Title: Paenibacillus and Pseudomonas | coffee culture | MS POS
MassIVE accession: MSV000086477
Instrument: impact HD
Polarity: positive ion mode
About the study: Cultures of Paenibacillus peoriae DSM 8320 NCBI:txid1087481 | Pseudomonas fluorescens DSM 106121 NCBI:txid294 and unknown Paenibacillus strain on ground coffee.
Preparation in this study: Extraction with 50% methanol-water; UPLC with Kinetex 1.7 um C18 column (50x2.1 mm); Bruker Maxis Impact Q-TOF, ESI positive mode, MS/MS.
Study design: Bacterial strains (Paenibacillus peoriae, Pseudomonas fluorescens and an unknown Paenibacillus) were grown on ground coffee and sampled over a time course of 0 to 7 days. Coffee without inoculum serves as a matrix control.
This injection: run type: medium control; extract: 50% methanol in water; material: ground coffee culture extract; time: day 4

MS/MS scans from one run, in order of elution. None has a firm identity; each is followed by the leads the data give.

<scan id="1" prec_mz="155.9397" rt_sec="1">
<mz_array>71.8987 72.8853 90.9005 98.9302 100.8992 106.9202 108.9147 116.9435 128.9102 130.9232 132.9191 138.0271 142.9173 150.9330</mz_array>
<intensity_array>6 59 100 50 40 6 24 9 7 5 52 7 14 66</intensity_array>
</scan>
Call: Likely inorganic or metal-containing ion. Estimated probability 0.80.

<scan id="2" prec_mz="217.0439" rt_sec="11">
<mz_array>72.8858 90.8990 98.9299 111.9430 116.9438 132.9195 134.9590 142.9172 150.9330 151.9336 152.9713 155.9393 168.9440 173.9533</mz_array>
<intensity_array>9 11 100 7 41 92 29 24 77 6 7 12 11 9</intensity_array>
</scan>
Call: Likely inorganic or metal-containing ion. Estimated probability 0.80.

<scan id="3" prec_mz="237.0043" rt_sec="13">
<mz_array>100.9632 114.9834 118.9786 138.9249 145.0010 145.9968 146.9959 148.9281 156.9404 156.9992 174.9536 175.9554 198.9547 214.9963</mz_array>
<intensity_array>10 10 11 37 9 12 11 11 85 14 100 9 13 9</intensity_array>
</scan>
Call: Likely inorganic or metal-containing ion. Estimated probability 0.80.
